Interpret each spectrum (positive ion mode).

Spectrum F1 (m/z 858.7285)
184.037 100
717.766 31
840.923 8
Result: Ion formula probably C50H101NO7P+. A better scan would help confirm this. Retention time: 4137 s.
Peak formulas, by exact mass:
  m/z 184.037 C4H11NO5P+

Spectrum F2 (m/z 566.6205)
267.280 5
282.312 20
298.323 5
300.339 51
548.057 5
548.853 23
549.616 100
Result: Ion formula probably C38H80NO+. A better scan would help confirm this. Retention time: 4094 s.

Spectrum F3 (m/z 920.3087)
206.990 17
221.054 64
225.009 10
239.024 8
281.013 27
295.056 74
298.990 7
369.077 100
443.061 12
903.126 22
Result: Reads as siloxane background ion. A better scan would help confirm this. Retention time: 4105 s.

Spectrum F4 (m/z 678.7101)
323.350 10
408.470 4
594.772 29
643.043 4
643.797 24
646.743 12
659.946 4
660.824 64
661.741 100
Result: Reads as inorganic or metal-containing ion. Retention time: 4156 s.

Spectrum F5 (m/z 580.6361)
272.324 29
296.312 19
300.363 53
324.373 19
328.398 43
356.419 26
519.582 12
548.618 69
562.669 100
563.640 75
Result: Composition C39H82NO+; not identified further. A better scan would help confirm this. Retention time: 4096 s.

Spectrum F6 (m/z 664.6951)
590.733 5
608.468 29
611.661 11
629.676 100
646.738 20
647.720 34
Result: Reads as inorganic or metal-containing ion. Retention time: 4141 s.

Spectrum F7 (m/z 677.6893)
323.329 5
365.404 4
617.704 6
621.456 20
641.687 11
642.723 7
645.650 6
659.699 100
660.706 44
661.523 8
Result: Reads as inorganic or metal-containing ion. Retention time: 4074 s.

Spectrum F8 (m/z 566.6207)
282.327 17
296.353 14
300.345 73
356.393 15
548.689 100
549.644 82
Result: Composition C38H80NO+; not identified further. A better scan would help confirm this. Retention time: 4186 s.

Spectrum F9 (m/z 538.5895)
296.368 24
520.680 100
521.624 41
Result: Reads as inorganic or metal-containing ion. A better scan would help confirm this. Retention time: 4135 s.

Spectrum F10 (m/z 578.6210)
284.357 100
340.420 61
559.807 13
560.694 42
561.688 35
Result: Ion formula probably C39H80NO+. A better scan would help confirm this. Retention time: 4115 s.

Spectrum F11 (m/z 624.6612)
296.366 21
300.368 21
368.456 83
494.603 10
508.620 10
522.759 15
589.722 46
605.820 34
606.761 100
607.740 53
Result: Reads as inorganic or metal-containing ion. Retention time: 4080 s.

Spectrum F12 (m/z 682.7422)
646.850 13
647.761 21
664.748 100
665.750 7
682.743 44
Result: Reads as inorganic or metal-containing ion. Retention time: 4170 s.

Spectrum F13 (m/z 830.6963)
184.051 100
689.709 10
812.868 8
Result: Ion formula probably C48H97NO7P+. A better scan would help confirm this. Retention time: 4114 s.

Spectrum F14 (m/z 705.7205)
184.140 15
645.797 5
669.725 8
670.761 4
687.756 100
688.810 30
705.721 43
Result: Ion formula probably C46H93N2O2+. A better scan would help confirm this. Much of the strong signal is not assigned to this ion. Retention time: 4162 s.

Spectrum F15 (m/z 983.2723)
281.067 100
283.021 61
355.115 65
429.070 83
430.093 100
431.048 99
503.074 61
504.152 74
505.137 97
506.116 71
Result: Reads as siloxane background ion. A better scan would help confirm this. Retention time: 4106 s.

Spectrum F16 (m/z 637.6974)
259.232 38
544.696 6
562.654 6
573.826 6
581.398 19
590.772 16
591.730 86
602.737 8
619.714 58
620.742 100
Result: Reads as inorganic or metal-containing ion. Retention time: 4187 s.

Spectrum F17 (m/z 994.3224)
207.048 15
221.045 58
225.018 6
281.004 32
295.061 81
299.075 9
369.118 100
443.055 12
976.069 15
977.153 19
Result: Reads as siloxane background ion. A better scan would help confirm this. Retention time: 4152 s.

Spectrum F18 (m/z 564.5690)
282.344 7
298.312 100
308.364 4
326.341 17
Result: Ion formula probably C37H74NO2+. Retention time: 4167 s.

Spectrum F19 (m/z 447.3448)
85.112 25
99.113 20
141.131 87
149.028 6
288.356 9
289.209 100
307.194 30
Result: Ion formula probably C28H47O4+. Much of the strong signal is not assigned to this ion. Retention time: 4113 s.

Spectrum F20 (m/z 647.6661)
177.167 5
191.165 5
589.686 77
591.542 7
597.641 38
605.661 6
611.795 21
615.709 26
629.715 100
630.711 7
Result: Reads as inorganic or metal-containing ion. Retention time: 4169 s.

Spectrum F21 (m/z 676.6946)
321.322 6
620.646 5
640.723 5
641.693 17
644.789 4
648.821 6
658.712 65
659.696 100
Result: Reads as inorganic or metal-containing ion. Retention time: 4120 s.

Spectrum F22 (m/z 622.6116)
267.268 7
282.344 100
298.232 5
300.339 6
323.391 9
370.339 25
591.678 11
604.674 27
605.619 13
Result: Ion formula probably C40H80NO3+. A better scan would help confirm this. Retention time: 4192 s.

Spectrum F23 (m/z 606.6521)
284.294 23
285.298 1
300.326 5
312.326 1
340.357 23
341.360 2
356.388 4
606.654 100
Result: Ion formula probably C41H84NO+. Retention time: 4194 s.
Structure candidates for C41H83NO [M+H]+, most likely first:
  CCCCCCCCCCCCCCCCCCCCCC(=O)NCCCCCCCCCCCCCCCCCCC (in silico): 0.07
  CCCCCCCCCCCCCCCCCCCCCCCNC(=O)CCCCCCCCCCCCCCCCC (in silico): 0.05
  something else: 0.88
Peak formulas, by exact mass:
  m/z 606.654 C41H84NO+ precursor
  m/z 356.388 C23H50NO+
  m/z 340.357 C22H46NO+
  m/z 312.326 C20H42NO+
  m/z 300.326 C19H42NO+
  m/z 284.294 C18H38NO+

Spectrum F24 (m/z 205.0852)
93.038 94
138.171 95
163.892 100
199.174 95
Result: Ion formula probably C12H13O3+. A better scan would help confirm this. Retention time: 4191 s.

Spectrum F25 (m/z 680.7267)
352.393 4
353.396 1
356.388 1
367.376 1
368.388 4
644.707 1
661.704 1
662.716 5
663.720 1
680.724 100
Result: Reads as inorganic or metal-containing ion. A better scan would help confirm this. Retention time: 4086 s.

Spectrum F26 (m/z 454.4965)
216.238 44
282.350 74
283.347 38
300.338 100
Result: Composition C30H64NO+; not identified further. A better scan would help confirm this. Retention time: 4193 s.

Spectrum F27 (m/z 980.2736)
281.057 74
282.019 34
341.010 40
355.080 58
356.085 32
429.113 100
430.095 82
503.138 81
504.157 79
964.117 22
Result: Reads as siloxane background ion. A better scan would help confirm this. Retention time: 4104 s.

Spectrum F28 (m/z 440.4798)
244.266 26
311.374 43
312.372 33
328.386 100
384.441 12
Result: Composition C29H62NO+; not identified further. A better scan would help confirm this. Much of the strong signal is not assigned to this ion. Retention time: 4179 s.

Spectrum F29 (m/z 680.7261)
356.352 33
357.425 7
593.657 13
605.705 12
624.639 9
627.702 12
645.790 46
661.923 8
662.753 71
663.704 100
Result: Reads as inorganic or metal-containing ion. A better scan would help confirm this. Retention time: 4159 s.

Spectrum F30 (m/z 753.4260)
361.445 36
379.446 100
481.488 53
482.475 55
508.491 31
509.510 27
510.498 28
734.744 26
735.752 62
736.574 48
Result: Ion formula probably C36H65O16+. A better scan would help confirm this. Much of the strong signal is not assigned to this ion. Retention time: 4144 s.

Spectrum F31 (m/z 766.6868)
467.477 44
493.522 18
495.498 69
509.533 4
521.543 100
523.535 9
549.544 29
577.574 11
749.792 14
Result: Composition C47H92NO6+; not identified further. A better scan would help confirm this. Much of the strong signal is not assigned to this ion. Retention time: 4174 s.

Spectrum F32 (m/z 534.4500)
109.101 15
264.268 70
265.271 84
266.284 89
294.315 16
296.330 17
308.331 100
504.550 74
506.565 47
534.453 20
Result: Small ions: 109.101 C8H13+. No formula scored well. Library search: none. Retention time: 4076 s.

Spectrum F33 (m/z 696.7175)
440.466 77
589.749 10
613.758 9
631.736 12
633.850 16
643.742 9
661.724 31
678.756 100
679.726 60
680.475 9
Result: Reads as inorganic or metal-containing ion. Retention time: 4130 s.

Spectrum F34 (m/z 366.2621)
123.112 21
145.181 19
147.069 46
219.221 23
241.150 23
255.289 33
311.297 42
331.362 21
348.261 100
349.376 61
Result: Ion formula probably C21H36NO4+. A better scan would help confirm this. Retention time: 4075 s.

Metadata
Organism or sample type: Homo sapiens
Acquired on: LTQ Orbitrap Velos
Preparation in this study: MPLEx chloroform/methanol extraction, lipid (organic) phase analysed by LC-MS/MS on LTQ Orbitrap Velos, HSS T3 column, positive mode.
Sample: treatment: icMERS-CoV infection; time: 0 h; material: primary human microvascular endothelial cells; method: lipidomics, positive mode, HSS T3 column, LTQ Orbitrap Velos; extract: MPLEx chloroform phase (lipids)
Project: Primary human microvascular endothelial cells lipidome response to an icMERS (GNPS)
